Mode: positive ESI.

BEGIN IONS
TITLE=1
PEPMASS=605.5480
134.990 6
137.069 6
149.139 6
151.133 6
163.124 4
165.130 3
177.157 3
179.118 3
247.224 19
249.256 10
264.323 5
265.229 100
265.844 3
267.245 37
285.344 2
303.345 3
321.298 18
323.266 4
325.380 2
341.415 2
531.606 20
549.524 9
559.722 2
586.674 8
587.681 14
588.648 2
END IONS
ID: Composition C39H73O4+; not identified further. A better scan would help confirm this. Retention time: 3524 s.

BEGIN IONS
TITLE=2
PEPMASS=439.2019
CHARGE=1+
327.078 100 C18H16O4P+
328.082 16
383.140 62 C22H24O4P+
384.144 12
439.203 14 precursor
END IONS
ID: Likely formula C26H31O4P ([M+H]+, ion C26H32O4P+). Retention time: 3507 s.
Structure candidates for C26H31O4P [M+H]+, most likely first: 0.30 bis(4-tert-butylphenyl) phenyl phosphate, CC(C)(C)c1ccc(OP(=O)(Oc2ccccc2)Oc2ccc(C(C)(C)C)cc2)cc1; 0.12 bis(2-tert-butylphenyl) phenyl phosphate, CC(C)(C)c1ccccc1OP(=O)(Oc1ccccc1)Oc1ccccc1C(C)(C)C; 0.03 (2,4-ditert-butylphenyl) diphenyl phosphate, CC(C)(C)c1ccc(OP(=O)(Oc2ccccc2)Oc2ccccc2)c(C(C)(C)C)c1; 0.55 not listed

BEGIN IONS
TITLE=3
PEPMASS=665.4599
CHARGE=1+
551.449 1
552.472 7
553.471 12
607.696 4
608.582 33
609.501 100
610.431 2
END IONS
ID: Tentative composition C42H64O4P+. The selected precursor is its M+2 isotope peak. Retention time: 3555 s.

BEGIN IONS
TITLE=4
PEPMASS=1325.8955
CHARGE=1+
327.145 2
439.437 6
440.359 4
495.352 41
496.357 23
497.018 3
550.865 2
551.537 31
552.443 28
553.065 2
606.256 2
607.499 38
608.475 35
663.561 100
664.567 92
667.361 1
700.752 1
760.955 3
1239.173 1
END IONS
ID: Tentative composition C84H127O8P2+. Another ion of the same compound would help confirm this. Some main peaks are unassigned, so the spectrum may be mixed. Retention time: 3503 s.

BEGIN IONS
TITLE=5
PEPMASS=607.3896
95.085 86 C7H11+
96.089 21
97.101 47 C7H13+
98.104 13
109.101 60 C8H13+
110.104 16
111.117 31 C8H15+
112.120 9
121.101 28 C9H13+
122.104 9
123.116 31 C9H15+
125.132 8 C9H17+
135.117 28 C10H15+
136.120 12
137.132 17 C10H17+
149.132 12 C11H17+
150.135 8
151.148 11 C11H19+
247.241 15 C18H31+
248.245 14
265.252 46 C18H33O+
266.255 42
267.268 22 C18H35O+
268.271 21
439.203 8 C26H32O4P+
495.264 100 C30H40O4P+
551.327 63 C34H48O4P+
607.382 12 precursor
END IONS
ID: Likely formula C38H55O4P ([M+H]+, ion C38H56O4P+). Retention time: 3560 s.
Structure candidates for C38H55O4P [M+H]+, most likely first: 0.15 CC(C)(C)c1ccc(OP(=O)(Oc2ccc(C(C)(C)C)cc2C(C)(C)C)Oc2ccc(C(C)(C)C)cc2C(C)(C)C)cc1 (in silico); 0.06 (2-tert-butylphenyl) bis(2,4-ditert-butylphenyl) phosphate, CC(C)(C)c1ccc(OP(=O)(Oc2ccccc2C(C)(C)C)Oc2ccc(C(C)(C)C)cc2C(C)(C)C)c(C(C)(C)C)c1; 0.79 not listed

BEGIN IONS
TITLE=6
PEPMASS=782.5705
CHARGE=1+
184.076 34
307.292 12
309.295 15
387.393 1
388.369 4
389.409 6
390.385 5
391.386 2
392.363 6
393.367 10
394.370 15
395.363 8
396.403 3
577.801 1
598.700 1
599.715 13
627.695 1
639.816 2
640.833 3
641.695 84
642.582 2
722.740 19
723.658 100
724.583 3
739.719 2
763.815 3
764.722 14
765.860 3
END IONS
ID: Tentative composition C44H81NO8P+. Some main peaks are unassigned, so the spectrum may be mixed. Retention time: 3517 s.

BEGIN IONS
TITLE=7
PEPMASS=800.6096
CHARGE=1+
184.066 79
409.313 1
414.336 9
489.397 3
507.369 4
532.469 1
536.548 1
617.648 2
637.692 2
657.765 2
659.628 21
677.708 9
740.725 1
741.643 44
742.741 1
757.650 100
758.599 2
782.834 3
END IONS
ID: Tentative composition C45H87NO8P+. A better scan would help confirm this. Retention time: 3526 s.

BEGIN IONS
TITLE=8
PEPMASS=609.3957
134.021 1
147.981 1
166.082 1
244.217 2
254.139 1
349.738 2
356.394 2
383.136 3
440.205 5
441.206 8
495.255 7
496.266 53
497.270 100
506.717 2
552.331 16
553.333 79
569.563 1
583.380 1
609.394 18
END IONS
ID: Tentative composition C38H56O4P+. The selected precursor is its M+2 isotope peak. Retention time: 3506 s.

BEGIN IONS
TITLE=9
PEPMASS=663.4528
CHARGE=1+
439.202 13 C26H32O4P+
495.264 100 C30H40O4P+
551.327 76 C34H48O4P+
607.389 22 C38H56O4P+
663.451 2 precursor
END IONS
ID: [M+H]+ of C42H63O4P; probably Tris(2,4-di-tert-butylphenyl)phosphate, CC(C)(C)c1ccc(OP(=O)(Oc2ccc(C(C)(C)C)cc2C(C)(C)C)Oc2ccc(C(C)(C)C)cc2C(C)(C)C)c(C(C)(C)C)c1 or a near isomer. Class: Organic phosphoric acids and derivatives. Retention time: 3553 s.
Structure candidates for C42H63O4P [M+H]+, most likely first: 0.40 Tris(2,4-di-tert-butylphenyl)phosphate, CC(C)(C)c1ccc(OP(=O)(Oc2ccc(C(C)(C)C)cc2C(C)(C)C)Oc2ccc(C(C)(C)C)cc2C(C)(C)C)c(C(C)(C)C)c1; 0.04 tris(3,5-ditert-butylphenyl) phosphate, CC(C)(C)c1cc(OP(=O)(Oc2cc(C(C)(C)C)cc(C(C)(C)C)c2)Oc2cc(C(C)(C)C)cc(C(C)(C)C)c2)cc(C(C)(C)C)c1; 0.56 not listed

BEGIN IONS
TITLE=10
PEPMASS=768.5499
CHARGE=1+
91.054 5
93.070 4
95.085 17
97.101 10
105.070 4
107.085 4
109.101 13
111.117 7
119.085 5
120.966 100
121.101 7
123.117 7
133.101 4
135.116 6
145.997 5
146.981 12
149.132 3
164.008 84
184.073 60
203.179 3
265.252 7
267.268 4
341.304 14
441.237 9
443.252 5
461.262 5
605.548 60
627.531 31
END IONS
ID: Precursor loses C2H8NO4P to 627.531. By mass alone: 135.116 C10H15+, 123.117 C9H15+, 121.101 C9H13+, 111.117 C8H15+, 109.101 C8H13+, 97.101 C7H13+, 95.085 C7H11+. Retention time: 3567 s.

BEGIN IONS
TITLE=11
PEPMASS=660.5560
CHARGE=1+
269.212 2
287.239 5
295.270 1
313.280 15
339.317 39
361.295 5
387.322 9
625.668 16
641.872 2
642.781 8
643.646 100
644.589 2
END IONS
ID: Tentative composition C41H74NO5+. A better scan would help confirm this. Some main peaks are unassigned, so the spectrum may be mixed. Retention time: 3546 s.

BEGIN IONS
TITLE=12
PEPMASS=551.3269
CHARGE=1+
149.045 1
221.084 1
225.042 1
307.108 1
327.077 17 C18H16O4P+
383.140 60 C22H24O4P+
439.202 100 C26H32O4P+
495.264 67 C30H40O4P+
END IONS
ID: [M+H]+ of C34H47O4P; a weak lead is bis(2,4-ditert-butylphenyl) phenyl phosphate, CC(C)(C)c1ccc(OP(=O)(Oc2ccccc2)Oc2ccc(C(C)(C)C)cc2C(C)(C)C)c(C(C)(C)C)c1 or something close to it. Class: Organic phosphoric acids and derivatives. Retention time: 3501 s.
Structure candidates for C34H47O4P [M+H]+, most likely first: 0.36 bis(2,4-ditert-butylphenyl) phenyl phosphate, CC(C)(C)c1ccc(OP(=O)(Oc2ccccc2)Oc2ccc(C(C)(C)C)cc2C(C)(C)C)c(C(C)(C)C)c1; 0.64 not listed

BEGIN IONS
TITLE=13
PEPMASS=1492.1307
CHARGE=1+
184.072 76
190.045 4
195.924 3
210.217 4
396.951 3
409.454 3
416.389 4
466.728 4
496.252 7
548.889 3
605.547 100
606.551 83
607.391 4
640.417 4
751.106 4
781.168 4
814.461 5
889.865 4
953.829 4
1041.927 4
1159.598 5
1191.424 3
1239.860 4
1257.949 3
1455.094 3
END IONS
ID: Tentative composition C82H161N2O16P2+. Another ion of the same compound would help confirm this. Some main peaks are unassigned, so the spectrum may be mixed. Retention time: 3531 s.

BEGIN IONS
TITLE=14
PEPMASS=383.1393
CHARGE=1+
327.078 100 C18H16O4P+
328.082 14
383.140 15 precursor
END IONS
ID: Likely formula C22H23O4P ([M+H]+, ion C22H24O4P+). A better scan would help confirm this. Retention time: 3516 s.
Structure candidates for C22H23O4P [M+H]+, most likely first: 0.25 (2-tert-butylphenyl) diphenyl phosphate, CC(C)(C)c1ccccc1OP(=O)(Oc1ccccc1)Oc1ccccc1; 0.18 (4-tert-butylphenyl) diphenyl phosphate, CC(C)(C)c1ccc(OP(=O)(Oc2ccccc2)Oc2ccccc2)cc1; 0.57 not listed

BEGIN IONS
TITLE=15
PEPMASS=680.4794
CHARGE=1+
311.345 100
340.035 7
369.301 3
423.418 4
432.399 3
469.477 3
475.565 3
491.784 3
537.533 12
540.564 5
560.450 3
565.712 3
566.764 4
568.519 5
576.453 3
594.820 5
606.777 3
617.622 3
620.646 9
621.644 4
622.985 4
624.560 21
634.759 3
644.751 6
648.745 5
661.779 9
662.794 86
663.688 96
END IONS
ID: Tentative composition C42H67NO4P+. Another ion of the same compound would help confirm this. Some main peaks are unassigned, so the spectrum may be mixed. Retention time: 3554 s.

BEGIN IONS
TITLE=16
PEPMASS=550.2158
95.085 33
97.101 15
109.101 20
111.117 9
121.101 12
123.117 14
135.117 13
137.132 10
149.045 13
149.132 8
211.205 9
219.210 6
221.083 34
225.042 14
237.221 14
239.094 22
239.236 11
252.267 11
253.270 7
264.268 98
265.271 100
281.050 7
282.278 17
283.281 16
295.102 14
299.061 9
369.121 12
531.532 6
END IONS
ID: Reads as siloxane background ion. A better scan would help confirm this. Retention time: 3506 s.

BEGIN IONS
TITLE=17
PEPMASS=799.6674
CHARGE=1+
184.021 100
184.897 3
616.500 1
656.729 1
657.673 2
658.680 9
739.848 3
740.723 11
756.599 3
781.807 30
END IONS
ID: Tentative composition C46H92N2O6P+. A better scan would help confirm this. Some main peaks are unassigned, so the spectrum may be mixed. Retention time: 3566 s.

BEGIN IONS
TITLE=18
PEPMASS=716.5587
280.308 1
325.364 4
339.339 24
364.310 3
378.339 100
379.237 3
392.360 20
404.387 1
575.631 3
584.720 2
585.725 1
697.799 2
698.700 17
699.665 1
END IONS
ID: Composition C40H79NO7P+; not identified further. Class: Glycerophospholipids. A better scan would help confirm this. Retention time: 3565 s.

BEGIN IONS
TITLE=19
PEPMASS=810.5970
124.999 1
146.981 49
184.073 100 C5H15NO4P+
467.251 2
526.324 1
605.548 23 C39H73O4+
627.530 61 C41H71O4+
751.522 44 C43H76O8P+
810.596 31 precursor
END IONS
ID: A weak lead: PC 38:4, C46H84NO8P, [M+H]+. A better scan would help confirm this. Retention time: 3577 s.

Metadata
Organism or sample type: Homo sapiens
Mass spectrometer: LTQ Orbitrap Velos
Preparation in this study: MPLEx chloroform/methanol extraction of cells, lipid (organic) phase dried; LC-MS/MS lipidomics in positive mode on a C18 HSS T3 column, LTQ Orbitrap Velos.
Treatment: icMERS-CoV infection
Time: 12 h
Method: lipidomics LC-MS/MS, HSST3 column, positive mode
Material: primary lung fibroblasts
Study: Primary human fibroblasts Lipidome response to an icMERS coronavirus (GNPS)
